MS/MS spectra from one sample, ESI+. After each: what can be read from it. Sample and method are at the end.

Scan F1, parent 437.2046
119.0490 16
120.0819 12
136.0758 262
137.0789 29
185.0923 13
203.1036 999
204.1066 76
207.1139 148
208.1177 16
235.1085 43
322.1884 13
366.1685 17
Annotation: Ion formula C20H29N4O7+; adduct and structure open. A better scan would help confirm this. Retention 0.6 min.

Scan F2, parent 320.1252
84.0442 181 C4H6NO+
84.0805 75 C5H10N+
86.0970 255 C5H12N+
102.0551 163 C4H8NO2+
110.0704 65 C5H8N3+
115.0543 90 C9H7+
117.0532 55
130.0649 246 C9H8N+ (loss of C6H10N2O5)
131.0677 43
132.0810 368 C9H10N+ (loss of C6H8N2O5)
132.0988 138
133.0837 44
141.0658 166 C6H9N2O2+ (loss of C9H9NO3)
142.0636 110
144.0814 315 C10H10N+ (loss of C5H8N2O5)
159.0909 999 C10H11N2+ (loss of C5H7NO5)
160.0816 86
170.0611 149
173.1272 70
174.0664 79 C9H8N3O+ (loss of C6H10O4)
187.0721 232 C7H11N2O4+ (loss of C8H7NO)
188.0786 50
197.1265 49
201.1233 110
243.1362 82
303.0989 523
304.1027 156
320.1278 56
Annotation: Likely Tryptophyl-Aspartate, NC(Cc1c[nH]c2ccccc12)C(=O)NC(CC(=O)O)C(=O)O or a close isomer (C15H17N3O5, [M+H]+). Class: Carboxylic acids and derivatives. Retention 0.7 min.
Ranked candidates for C15H17N3O5 [M+H]+: Tryptophyl-Aspartate, NC(Cc1c[nH]c2ccccc12)C(=O)NC(CC(=O)O)C(=O)O 0.71; something else 0.29

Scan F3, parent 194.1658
81.0516 24
94.0650 37
97.0792 26
98.0568 26
110.0924 58
112.1107 21
121.0747 233
122.0582 21
122.0838 405 C7H10N2+•
123.0895 112
133.0742 91
135.0930 213
136.1164 44
139.0882 98
147.0915 59
149.1099 40
149.9660 37
160.1089 32
162.1162 37
165.1165 59
165.2006 21
167.0864 21
172.1223 45
177.1054 66
177.1377 999 C11H17N2+ (loss of NH3)
178.1156 27
178.1441 113
194.1635 796 precursor
Annotation: C11H20N3+; most likely C11H19N3 as [M+H]+. No structure assigned. A better scan would help confirm this. Retention 1.4 min.

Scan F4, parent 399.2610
84.0441 42 C4H6NO+
84.0832 57
86.0962 278 C5H12N+
110.0716 33
111.0689 31
120.0647 37
120.0803 34
129.1019 32
130.0502 35
134.0586 27
136.0740 62
181.0968 28
182.0840 26
184.1138 35
185.1665 161
186.1647 27
187.1085 999 C8H15N2O3+
188.1096 71
189.1059 42
201.0908 37
213.1232 53 C10H17N2O3+ (loss of C9H18N2O2)
213.1609 44
259.1039 29
327.6689 32
357.1679 56
357.1990 40
357.6774 37
360.6801 28
Annotation: C19H35N4O5+; most likely C19H34N4O5 as [M+H]+. No structure assigned. Class: Polypeptides. Retention 1.8 min.
Ranked candidates for C19H34N4O5 [M+H]+: CCC(C)C(NC(=O)C(N)C(C)C)C(=O)N1CCCC1C(=O)NC(C)C(=O)O (in silico) 0.07; CC(C)CC(N)C(=O)NC(C(=O)N1CCCC1C(=O)NC(C)C(=O)O)C(C)C (in silico) 0.05; CCC(C)C(N)C(=O)NC(C(=O)N1CCCC1C(=O)NC(C)C(=O)O)C(C)C (in silico) 0.03; CC(C)CC(NC(=O)C(N)C(C)C)C(=O)N1CCCC1C(=O)NC(C)C(=O)O (in silico) 0.03; something else 0.82

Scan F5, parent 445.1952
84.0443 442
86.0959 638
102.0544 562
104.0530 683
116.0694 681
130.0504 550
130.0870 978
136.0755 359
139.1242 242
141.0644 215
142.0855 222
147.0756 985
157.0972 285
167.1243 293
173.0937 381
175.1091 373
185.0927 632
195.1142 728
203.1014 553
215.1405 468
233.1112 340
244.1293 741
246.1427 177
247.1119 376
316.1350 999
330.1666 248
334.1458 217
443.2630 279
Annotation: Small ions: 157.0972 C7H13N2O2+, 147.0756 C5H11N2O3+, 136.0755 C8H10NO+, 130.0504 C5H8NO3+, 102.0544 C4H8NO2+, 86.0959 C5H12N+, 84.0443 C4H6NO+. Formula: undetermined. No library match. Retention 1.8 min.

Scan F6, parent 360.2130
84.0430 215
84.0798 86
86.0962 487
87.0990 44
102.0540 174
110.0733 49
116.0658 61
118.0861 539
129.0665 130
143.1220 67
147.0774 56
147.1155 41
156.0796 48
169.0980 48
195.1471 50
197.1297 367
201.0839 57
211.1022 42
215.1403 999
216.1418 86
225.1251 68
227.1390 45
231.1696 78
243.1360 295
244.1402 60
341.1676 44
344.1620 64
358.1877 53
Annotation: Small ions: 118.0861 C5H12NO2+, 102.0540 C4H8NO2+, 86.0962 C5H12N+. Formula: undetermined. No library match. Retention 2.0 min.

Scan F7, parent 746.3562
86.0966 53 C5H12N+
127.0861 59 C6H11N2O+
129.1021 61 C6H13N2O+
147.1139 104
155.0823 210 C7H11N2O2+
167.0825 107
169.1336 52 C9H17N2O+
185.0905 60
195.0765 84 C9H11N2O3+
197.1281 54 C10H17N2O2+
217.1348 234
226.1556 50 C11H20N3O2+
233.0968 82 C17H13O+
244.1669 371
256.1313 77
259.0758 74
284.1253 335
285.1282 116
355.2000 50
369.2142 58
383.1934 93
397.2115 83
496.2797 62
682.3575 80
742.4000 400
743.4022 757
744.4025 183
746.3569 999 precursor
Annotation: C35H52N7O9S+; most likely C35H51N7O9S as [M+H]+. No structure assigned. Class: Polypeptides. A better scan would help confirm this. Retention 2.4 min.
Ranked candidates for C35H51N7O9S [M+H]+: CS(=O)CCC(NC(=O)C1CCC(=O)N1)C(=O)N1CCCC1C(=O)NC(Cc1ccccc1)C(=O)N1CCCC1C(=O)NC(CCCCN)C(=O)O (in silico) 0.17; something else 0.83

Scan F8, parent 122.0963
79.0533 115 C6H7+ (loss of C2H5N)
81.0291 45
88.0216 41
95.0578 37
101.0226 17
103.0549 25
104.0695 21
105.0696 999 C8H9+ (loss of NH3)
105.0993 25
105.8486 14
106.0738 133
109.0328 34
110.9635 25
122.0970 190 precursor
Annotation: Ion formula C8H12N+; adduct and structure open. Class: Benzene and substituted derivatives. A better scan would help confirm this. Retention 3.9 min.

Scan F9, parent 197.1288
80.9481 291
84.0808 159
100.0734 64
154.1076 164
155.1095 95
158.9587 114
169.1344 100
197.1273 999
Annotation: Best ion formula, uncertain: C10H17N2O2+. Retention 8.3 min.

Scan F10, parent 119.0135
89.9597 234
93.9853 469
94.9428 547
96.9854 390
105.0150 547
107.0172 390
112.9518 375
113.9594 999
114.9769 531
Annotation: Reads as inorganic or metal-containing ion. Retention 12.2 min.

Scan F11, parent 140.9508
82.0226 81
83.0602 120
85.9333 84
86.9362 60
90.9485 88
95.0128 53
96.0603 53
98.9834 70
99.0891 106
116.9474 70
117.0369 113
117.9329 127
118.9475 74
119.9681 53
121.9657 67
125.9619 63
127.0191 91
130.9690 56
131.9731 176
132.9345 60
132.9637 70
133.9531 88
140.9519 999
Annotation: Reads as inorganic or metal-containing ion. Retention 12.3 min.

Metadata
Sample origin: Escherichia coli
MS platform: maXis 4G
Preparation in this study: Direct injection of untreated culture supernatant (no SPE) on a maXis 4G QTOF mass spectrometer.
Setting: American Gut bloom isolates
Extract: untreated, no SPE
Material: culture supernatant
Method: direct injection, maXis 4G
Dataset: AMG Bloom Attack untreated supernatant
